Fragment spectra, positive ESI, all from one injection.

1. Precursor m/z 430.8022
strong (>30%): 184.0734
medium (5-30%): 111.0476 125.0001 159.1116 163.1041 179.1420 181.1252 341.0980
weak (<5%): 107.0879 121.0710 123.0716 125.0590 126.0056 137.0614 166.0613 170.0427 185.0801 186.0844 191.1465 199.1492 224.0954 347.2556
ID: Reads as multiply charged ion. This ion alone may not settle the call. Observed at 3.2 min. Collision energy 20.

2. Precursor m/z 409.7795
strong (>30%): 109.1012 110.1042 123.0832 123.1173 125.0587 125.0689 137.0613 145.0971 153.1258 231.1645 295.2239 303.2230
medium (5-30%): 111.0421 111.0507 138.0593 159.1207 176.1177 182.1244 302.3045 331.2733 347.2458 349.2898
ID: Reads as multiply charged ion. This ion alone may not settle the call. Observed at 3.2 min. Collision energy 20.

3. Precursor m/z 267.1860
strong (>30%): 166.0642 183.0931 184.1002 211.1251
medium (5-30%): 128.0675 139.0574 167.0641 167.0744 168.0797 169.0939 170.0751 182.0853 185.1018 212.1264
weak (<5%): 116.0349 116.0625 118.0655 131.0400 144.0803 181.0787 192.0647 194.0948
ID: Precursor loses C4H8 to 211.1251. Observed at 0.8 min. Collision energy 20.

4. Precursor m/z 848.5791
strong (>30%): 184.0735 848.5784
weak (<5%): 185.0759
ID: Likely the lipid PC 40:7;O (C48H82NO9P, [M+H]+). Observed at 2.9 min. Collision energy 20.
Peak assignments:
  848.5784 = precursor
  184.0735 = C5H15NO4P+

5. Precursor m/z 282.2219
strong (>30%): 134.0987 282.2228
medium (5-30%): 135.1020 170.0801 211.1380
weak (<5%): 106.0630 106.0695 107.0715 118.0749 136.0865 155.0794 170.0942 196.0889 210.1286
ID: Best ion formula, uncertain: C20H28N+. This scan alone may not settle the call. Some main peaks are unassigned, so the spectrum may be mixed. Observed at 2.7 min. Collision energy 20.

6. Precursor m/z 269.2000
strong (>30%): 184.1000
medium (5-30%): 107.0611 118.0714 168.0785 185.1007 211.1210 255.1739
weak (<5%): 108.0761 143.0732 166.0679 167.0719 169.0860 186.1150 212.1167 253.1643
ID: C18H24N2, seen as [M+H]+; assigned to 6PPD, CC(C)CC(C)Nc1ccc(Nc2ccccc2)cc1. This scan alone may not settle the call. Observed at 0.6 min. Collision energy 20.
Chance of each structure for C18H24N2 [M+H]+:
  6PPD, CC(C)CC(C)Nc1ccc(Nc2ccccc2)cc1 (93%)
  other (7%)
Peak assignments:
  211.1210 = C14H15N2+ from *C(C)Nc1ccc(Nc2ccccc2)cc1
  107.0611 = C6H7N2+

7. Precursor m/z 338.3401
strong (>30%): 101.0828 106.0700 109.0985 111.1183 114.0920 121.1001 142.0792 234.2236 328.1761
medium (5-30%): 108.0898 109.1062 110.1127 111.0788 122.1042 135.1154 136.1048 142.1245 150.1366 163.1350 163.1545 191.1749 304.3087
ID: The ion is C22H44NO+. This scan alone may not settle the call. Some main peaks are unassigned, so the spectrum may be mixed. Observed at 3.4 min. Collision energy 20.

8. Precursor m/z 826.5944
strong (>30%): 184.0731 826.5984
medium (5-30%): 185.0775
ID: Best ion formula, uncertain: C46H85NO9P+. Observed at 3.2 min. Collision energy 20.
Peak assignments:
  826.5984 = precursor
  184.0731 = C5H15NO4P+

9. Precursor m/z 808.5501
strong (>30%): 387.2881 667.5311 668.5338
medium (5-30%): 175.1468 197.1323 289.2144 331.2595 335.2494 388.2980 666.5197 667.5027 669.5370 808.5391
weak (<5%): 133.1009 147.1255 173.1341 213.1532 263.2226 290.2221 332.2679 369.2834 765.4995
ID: Likely the lipid PE 40:6;O (C45H78NO9P, [M+H]+). Observed at 3.1 min. Collision energy 20.
Peak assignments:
  668.5338 = C39H75NO5P+
  667.5311 = C43H71O5+
  667.5027 = C39H72O6P+
  666.5197 = C39H73NO5P+
  387.2881 = C25H39O3+
  331.2595 = C22H35O2+
  289.2144 = C19H29O2+
  175.1468 = C13H19+

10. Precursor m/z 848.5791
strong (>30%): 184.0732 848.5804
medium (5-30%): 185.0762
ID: Likely the lipid PC 40:7;O (C48H82NO9P, [M+H]+). Observed at 2.9 min. Collision energy 20.
Peak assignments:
  848.5804 = precursor
  184.0732 = C5H15NO4P+

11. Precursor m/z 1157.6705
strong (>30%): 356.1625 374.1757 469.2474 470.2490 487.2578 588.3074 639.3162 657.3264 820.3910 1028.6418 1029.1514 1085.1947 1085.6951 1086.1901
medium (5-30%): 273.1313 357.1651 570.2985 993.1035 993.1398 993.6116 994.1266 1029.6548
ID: Reads as multiply charged ion. This ion alone may not settle the call. The spectrum may be mixed. Observed at 2.5 min. Collision energy 20.

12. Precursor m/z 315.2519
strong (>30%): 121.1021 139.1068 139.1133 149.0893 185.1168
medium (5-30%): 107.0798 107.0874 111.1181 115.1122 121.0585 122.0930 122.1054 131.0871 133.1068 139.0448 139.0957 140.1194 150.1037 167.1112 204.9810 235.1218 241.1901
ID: Tentatively Dibutyl sebacate, CCCCOC(=O)CCCCCCCCC(=O)OCCCC (C18H34O4, [M+H]+). Likely class: Fatty Acyls. Observed at 2.3 min. Collision energy 20.
Chance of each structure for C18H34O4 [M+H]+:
  Dibutyl sebacate, CCCCOC(=O)CCCCCCCCC(=O)OCCCC (58%)
  10-octoxy-10-oxodecanoic acid, CCCCCCCCOC(=O)CCCCCCCCC(=O)O (6%)
  other (36%)
Peak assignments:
  185.1168 = C10H17O3+
  139.1133 = C9H15O+
  131.0871 = C10H11+
  115.1122 = C7H15O+
  111.1181 = C8H15+

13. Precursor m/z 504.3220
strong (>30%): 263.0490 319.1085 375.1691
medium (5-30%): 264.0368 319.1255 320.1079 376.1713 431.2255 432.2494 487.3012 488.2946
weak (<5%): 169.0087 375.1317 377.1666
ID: Best ion formula, uncertain: C29H47NO4P+. Observed at 1.8 min. Collision energy 20.
Chance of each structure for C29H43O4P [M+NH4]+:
  CC(C)(C)c1cc2c(c(C(C)(C)C)c1)OP(=O)(O)Oc1c(cc(C(C)(C)C)cc1C(C)(C)C)C2 (49%)
  other (51%)
Peak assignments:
  488.2946 = C28H43NO4P+
  487.3012 = C29H44O4P+
  375.1691 = C21H28O4P+
  320.1079 = C16H19NO4P+
  319.1085 = C17H20O4P+

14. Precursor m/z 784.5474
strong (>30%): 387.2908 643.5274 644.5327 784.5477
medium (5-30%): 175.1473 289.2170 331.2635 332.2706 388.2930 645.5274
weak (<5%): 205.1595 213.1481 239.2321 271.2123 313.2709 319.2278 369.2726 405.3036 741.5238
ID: Ion C43H79NO9P+, likely [M+H]+ of C43H78NO9P; structure open. Observed at 3.2 min. Collision energy 20.
Peak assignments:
  784.5477 = precursor
  644.5327 = C37H75NO5P+
  643.5274 = C41H71O5+
  387.2908 = C25H39O3+
  331.2635 = C22H35O2+
  289.2170 = C19H29O2+
  213.1481 = C12H21O3+
  175.1473 = C13H19+

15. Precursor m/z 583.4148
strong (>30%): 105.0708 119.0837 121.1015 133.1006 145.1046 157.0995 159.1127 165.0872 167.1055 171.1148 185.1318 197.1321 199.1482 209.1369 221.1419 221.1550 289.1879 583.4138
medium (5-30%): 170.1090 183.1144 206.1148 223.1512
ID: Best ion formula, uncertain: C40H55O3+. Observed at 2.6 min. Collision energy 20.
Peak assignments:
  583.4138 = precursor
  221.1550 = C14H21O2+
  199.1482 = C15H19+
  197.1321 = C15H17+
  185.1318 = C14H17+
  167.1055 = C10H15O2+
  157.0995 = C12H13+
  133.1006 = C10H13+
  119.0837 = C9H11+
  105.0708 = C8H9+

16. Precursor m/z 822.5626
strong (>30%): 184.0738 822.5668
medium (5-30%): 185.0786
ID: Likely the lipid PC 38:6;O (C46H80NO9P, [M+H]+). Observed at 2.8 min. Collision energy 20.

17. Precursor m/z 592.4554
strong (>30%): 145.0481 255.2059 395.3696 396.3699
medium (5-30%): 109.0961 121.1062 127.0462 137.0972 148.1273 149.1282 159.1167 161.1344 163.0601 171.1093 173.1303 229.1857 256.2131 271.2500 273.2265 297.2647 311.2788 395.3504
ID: The ion is C35H62NO6+. This scan alone may not settle the call. Observed at 3.3 min. Collision energy 20.

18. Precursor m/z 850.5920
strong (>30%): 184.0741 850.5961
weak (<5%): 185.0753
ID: Likely the lipid PC 40:6;O (C48H84NO9P, [M+H]+). Observed at 3.1 min. Collision energy 20.

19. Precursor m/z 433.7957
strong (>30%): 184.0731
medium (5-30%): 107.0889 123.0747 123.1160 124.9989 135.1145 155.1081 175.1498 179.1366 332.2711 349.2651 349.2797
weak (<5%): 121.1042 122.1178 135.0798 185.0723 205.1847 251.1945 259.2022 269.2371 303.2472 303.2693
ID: Reads as multiply charged ion. This ion alone may not settle the call. Observed at 2.9 min. Collision energy 20.

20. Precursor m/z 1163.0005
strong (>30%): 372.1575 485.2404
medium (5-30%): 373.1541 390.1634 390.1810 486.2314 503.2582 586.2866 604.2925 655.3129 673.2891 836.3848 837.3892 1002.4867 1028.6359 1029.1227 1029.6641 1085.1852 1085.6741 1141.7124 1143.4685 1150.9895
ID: Reads as multiply charged ion. This ion alone may not settle the call. The spectrum may be mixed. Observed at 2.4 min. Collision energy 20.

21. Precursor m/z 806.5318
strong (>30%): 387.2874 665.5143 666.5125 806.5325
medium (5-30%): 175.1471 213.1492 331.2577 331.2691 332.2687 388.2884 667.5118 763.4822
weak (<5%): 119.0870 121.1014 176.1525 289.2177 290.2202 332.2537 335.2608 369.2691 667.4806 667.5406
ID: Ion C45H77NO9P+, likely [M+H]+ of C45H76NO9P; structure open. Observed at 2.9 min. Collision energy 20.
Peak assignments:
  806.5325 = precursor
  665.5143 = C43H69O5+
  387.2874 = C25H39O3+
  213.1492 = C12H21O3+
  175.1471 = C13H19+

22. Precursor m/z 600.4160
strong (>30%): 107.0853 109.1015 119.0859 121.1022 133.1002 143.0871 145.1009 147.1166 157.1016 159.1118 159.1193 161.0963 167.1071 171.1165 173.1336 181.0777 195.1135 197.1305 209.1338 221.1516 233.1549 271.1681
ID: By mass alone: 157.1016 C12H13+, 119.0859 C9H11+, 109.1015 C8H13+. Observed at 2.5 min. Collision energy 20.

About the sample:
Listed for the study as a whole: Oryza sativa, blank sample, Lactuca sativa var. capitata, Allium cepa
Instrument: Waters Xevo G2 Q-Tof
Run details: growth med: soil (promix and vermiculite); organism: Citrullus lanatus subsp. Vulgaris; cultivar: sugar moon; tissue: leaf, stem
Project: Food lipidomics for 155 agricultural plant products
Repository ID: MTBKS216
